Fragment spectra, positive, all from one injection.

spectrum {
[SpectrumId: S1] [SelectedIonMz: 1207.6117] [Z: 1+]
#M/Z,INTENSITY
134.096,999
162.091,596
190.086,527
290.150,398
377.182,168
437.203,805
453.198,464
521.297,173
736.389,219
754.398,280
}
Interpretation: Low-mass fragments fit 134.096 C9H12N+. Retention time: 374 s.

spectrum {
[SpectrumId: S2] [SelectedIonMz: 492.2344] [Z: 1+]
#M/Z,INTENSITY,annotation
203.102,66,C8H15N2O4+
231.098,86,C9H15N2O5+
262.144,89,C15H20NO3+
327.170,64,C19H23N2O3+
373.176,999,C20H25N2O5+
374.179,131,
383.196,91,C22H27N2O4+
385.176,132,C21H25N2O5+
428.219,65,C23H30N3O5+
492.234,176,C24H34N3O8+ precursor
}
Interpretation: C24H34N3O8+; most likely C24H33N3O8 as [M+H]+. No structure assigned. Class: Carboxylic acids and derivatives. Retention time: 375 s.

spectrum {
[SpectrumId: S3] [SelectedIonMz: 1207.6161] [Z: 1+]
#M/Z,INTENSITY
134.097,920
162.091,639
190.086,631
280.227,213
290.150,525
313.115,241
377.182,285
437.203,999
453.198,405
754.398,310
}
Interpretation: Low-mass fragments fit 134.097 C9H12N+. Retention time: 376 s.

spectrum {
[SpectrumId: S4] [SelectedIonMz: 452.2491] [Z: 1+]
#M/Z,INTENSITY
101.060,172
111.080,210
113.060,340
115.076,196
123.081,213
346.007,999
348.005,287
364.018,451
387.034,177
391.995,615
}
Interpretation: Best ion formula, uncertain: C20H38NO10+. Another ion of the same compound would help confirm this. Much of the strong signal is not assigned to this ion. Retention time: 380 s.

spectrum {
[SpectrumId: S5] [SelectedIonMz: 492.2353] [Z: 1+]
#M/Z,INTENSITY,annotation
123.080,62,C8H11O+
231.098,97,C9H15N2O5+
262.144,87,C15H20NO3+
327.171,72,C19H23N2O3+
373.176,999,C20H25N2O5+
374.179,141,
383.197,101,C22H27N2O4+
385.176,133,C21H25N2O5+
428.219,64,C23H30N3O5+
492.234,191,C24H34N3O8+ precursor
}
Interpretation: C24H34N3O8+; most likely C24H33N3O8 as [M+H]+. No structure assigned. Class: Carboxylic acids and derivatives. Retention time: 380 s.

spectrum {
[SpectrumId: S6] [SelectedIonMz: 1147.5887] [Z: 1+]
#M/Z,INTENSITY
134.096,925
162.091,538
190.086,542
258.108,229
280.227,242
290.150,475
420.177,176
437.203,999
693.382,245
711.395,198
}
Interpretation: Low-mass fragments fit 134.096 C9H12N+. Retention time: 382 s.

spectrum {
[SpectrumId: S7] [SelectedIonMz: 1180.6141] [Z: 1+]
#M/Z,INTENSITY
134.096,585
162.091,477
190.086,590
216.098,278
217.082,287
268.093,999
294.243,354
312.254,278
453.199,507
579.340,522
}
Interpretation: Low-mass fragments fit 134.096 C9H12N+. Retention time: 383 s.

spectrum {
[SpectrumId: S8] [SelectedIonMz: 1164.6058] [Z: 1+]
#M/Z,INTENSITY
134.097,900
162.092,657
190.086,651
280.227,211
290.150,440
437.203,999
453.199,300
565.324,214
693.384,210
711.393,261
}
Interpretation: Low-mass fragments fit 134.097 C9H12N+. Retention time: 384 s.

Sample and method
Species: Streptomyces sp.
MS platform: Q Exactive
Preparation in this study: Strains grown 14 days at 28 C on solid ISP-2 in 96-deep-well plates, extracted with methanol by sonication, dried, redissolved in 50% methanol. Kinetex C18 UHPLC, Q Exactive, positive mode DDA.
Sample: extract: methanol; medium: ISP-2 agar; time: 14 days; material: culture extract; method: C18 reversed phase, positive mode DDA, Q Exactive
Title: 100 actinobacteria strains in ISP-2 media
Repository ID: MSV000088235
